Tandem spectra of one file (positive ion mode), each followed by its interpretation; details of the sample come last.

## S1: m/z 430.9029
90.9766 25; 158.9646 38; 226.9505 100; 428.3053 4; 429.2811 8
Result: Likely inorganic or metal-containing ion. (p = 0.80). Retention 612 s.

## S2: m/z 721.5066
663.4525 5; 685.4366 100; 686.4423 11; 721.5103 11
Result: Ion formula probably C44H70N2O4P+. This ion alone may not settle the call. Some main peaks are unassigned, so the spectrum may be mixed. Retention 617 s.

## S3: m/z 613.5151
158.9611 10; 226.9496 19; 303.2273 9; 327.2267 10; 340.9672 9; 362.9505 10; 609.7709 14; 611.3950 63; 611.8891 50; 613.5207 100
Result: Ion formula probably C40H69O4+. A better scan would help confirm this. Some main peaks are unassigned, so the spectrum may be mixed. Retention 602 s.

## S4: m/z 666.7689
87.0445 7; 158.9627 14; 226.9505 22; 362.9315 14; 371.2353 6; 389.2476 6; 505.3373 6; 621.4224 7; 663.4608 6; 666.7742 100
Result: Likely inorganic or metal-containing ion. A better scan would help confirm this. (p = 0.78). Retention 601 s.

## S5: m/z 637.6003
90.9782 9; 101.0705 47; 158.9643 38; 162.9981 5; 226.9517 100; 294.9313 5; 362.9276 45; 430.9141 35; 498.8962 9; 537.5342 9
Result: Likely inorganic or metal-containing ion. (p = 0.80). Retention 629 s.

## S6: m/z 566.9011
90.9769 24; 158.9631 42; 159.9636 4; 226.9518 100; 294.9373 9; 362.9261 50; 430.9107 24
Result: Likely inorganic or metal-containing ion. (p = 0.80). Retention 652 s.

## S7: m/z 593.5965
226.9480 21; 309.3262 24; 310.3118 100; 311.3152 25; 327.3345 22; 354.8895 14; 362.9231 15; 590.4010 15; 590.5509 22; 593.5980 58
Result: Ion C38H77N2O2+, likely [M+H]+ of C38H76N2O2; structure open. Retention 650 s.

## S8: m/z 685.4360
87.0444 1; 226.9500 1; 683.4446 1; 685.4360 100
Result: Composition C42H63NaO4P+; not identified further. This ion alone may not settle the call. Retention 615 s.

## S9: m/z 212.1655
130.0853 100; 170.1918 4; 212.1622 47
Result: Ion formula probably C12H22NO2+. A better scan would help confirm this. (p = 0.65). Retention 637 s.
Ranked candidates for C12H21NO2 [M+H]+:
- cyclohexyl piperidine-2-carboxylate, O=C(OC1CCCCC1)C1CCCCN1 (0.10)
- 1-cyclohexylpiperidine-2-carboxylic acid, O=C(O)C1CCCCN1C1CCCCC1 (0.04)
- other (0.86)

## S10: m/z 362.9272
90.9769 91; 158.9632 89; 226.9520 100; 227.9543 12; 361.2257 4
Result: Likely inorganic or metal-containing ion. (p = 0.80). Retention 612 s.

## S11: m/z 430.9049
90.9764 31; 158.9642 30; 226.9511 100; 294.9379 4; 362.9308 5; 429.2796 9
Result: Likely inorganic or metal-containing ion. (p = 0.80). Retention 649 s.

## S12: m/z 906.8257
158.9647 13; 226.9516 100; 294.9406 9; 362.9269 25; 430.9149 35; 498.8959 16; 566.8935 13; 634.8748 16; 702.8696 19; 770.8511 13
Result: Probably not a sample metabolite as such: salt cluster ion, C13H13O26Na14+. (p = 0.90). Retention 656 s.

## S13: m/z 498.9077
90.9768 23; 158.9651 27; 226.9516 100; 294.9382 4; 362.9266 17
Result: Likely inorganic or metal-containing ion. (p = 0.80). Retention 655 s.

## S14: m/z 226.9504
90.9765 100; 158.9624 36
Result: Probably not a sample metabolite as such: salt cluster ion, C3H3O6Na4+. A better scan would help confirm this. (p = 0.95). Retention 664 s.

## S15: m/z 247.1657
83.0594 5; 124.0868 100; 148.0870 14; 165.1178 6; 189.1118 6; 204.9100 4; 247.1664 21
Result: Composition C12H19N6+; not identified further. A better scan would help confirm this. (p = 0.97). Retention 664 s.

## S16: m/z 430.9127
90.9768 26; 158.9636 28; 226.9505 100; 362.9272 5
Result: Likely inorganic or metal-containing ion. (p = 0.80). Retention 663 s.

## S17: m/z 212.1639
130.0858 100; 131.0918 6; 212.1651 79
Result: Ion C12H22NO2+, likely [M+H]+ of C12H21NO2; structure open. A better scan would help confirm this. (p = 0.81). Retention 663 s.
Ranked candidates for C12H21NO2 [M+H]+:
- cyclohexyl piperidine-2-carboxylate, O=C(OC1CCCCC1)C1CCCCN1 (0.17)
- 1-cyclohexylpiperidine-2-carboxylic acid, O=C(O)C1CCCCN1C1CCCCC1 (0.07)
- other (0.76)

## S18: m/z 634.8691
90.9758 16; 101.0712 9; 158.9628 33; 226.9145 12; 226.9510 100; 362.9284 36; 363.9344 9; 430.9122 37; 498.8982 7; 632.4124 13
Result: Likely inorganic or metal-containing ion. (p = 0.80). Retention 631 s.

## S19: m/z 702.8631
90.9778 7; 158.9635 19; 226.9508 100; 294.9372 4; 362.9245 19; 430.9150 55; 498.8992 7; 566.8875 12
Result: Probably not a sample metabolite as such: salt cluster ion, C10H6O16F6Na9+. (p = 0.91). Retention 664 s.

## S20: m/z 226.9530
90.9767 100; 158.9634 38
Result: Probably not a sample metabolite as such: salt cluster ion, C3HO4F3Na3+. (p = 0.97). Retention 604 s.

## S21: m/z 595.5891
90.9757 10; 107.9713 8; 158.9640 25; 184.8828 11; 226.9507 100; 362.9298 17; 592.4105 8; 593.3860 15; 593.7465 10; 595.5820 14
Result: Likely inorganic or metal-containing ion. (p = 0.65). Retention 627 s.

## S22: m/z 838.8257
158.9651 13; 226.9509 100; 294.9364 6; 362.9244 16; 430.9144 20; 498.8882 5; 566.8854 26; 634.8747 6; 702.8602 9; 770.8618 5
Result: Probably not a sample metabolite as such: salt cluster ion, C9H8O17F12P2Na7+. A better scan would help confirm this. (p = 0.70). Retention 654 s.

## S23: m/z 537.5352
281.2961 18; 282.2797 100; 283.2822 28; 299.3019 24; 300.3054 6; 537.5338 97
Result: [M+H]+ of C34H68N2O2; a weak lead is N-[2-(hexadecanoylamino)ethyl]hexadecanamide, CCCCCCCCCCCCCCCC(=O)NCCNC(=O)CCCCCCCCCCCCCCC or something close to it. A better scan would help confirm this. (p = 0.70). Retention 626 s.
Ranked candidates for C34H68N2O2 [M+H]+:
- N-[2-(hexadecanoylamino)ethyl]hexadecanamide, CCCCCCCCCCCCCCCC(=O)NCCNC(=O)CCCCCCCCCCCCCCC (0.70)
- other (0.30)

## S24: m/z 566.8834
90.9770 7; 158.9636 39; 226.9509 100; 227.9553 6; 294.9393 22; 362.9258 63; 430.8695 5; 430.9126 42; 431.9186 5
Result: Likely inorganic or metal-containing ion. (p = 0.80). Retention 635 s.

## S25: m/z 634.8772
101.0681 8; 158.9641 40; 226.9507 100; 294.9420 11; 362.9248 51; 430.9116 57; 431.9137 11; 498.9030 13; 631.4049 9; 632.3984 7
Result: Likely inorganic or metal-containing ion. (p = 0.80). Retention 636 s.

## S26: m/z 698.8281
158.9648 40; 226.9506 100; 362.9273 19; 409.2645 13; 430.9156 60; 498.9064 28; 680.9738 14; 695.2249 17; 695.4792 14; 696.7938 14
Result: Likely inorganic or metal-containing ion. (p = 0.65). Retention 634 s.

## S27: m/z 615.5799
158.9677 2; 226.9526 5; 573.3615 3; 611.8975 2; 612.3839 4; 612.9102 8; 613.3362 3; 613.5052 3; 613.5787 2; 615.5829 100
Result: Ion formula probably C38H76N2NaO2+. This ion alone may not settle the call. Retention 646 s.

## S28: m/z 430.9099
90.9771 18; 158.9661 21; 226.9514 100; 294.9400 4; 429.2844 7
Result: Likely inorganic or metal-containing ion. (p = 0.80). Retention 620 s.

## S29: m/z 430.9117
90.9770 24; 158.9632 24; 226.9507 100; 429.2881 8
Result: Likely inorganic or metal-containing ion. (p = 0.80). Retention 641 s.

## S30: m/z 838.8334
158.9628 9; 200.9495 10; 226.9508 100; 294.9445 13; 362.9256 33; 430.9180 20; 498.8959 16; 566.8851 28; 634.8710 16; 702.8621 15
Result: Probably not a sample metabolite as such: salt cluster ion, C12H8O20F6Na11+. (p = 0.77). Retention 606 s.

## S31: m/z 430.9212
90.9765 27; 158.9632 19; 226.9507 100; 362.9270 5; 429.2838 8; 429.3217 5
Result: Likely inorganic or metal-containing ion. (p = 0.80). Retention 646 s.

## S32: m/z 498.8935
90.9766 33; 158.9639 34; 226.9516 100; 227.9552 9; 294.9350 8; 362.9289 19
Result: Likely inorganic or metal-containing ion. (p = 0.80). Retention 639 s.

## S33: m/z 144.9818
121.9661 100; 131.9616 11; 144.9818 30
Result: Likely inorganic or metal-containing ion. (p = 0.80). Retention 662 s.

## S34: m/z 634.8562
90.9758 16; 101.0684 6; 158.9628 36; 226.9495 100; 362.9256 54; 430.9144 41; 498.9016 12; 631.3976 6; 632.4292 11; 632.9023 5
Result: Likely inorganic or metal-containing ion. (p = 0.80). Retention 635 s.

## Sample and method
Organism or sample type: Homo sapiens
Mass spectrometer: maXis
Preparation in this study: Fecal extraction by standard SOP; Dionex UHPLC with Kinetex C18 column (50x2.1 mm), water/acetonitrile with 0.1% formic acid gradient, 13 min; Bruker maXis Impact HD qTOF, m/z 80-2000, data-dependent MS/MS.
This injection: material: feces
Project: Danone fermentation study
MassIVE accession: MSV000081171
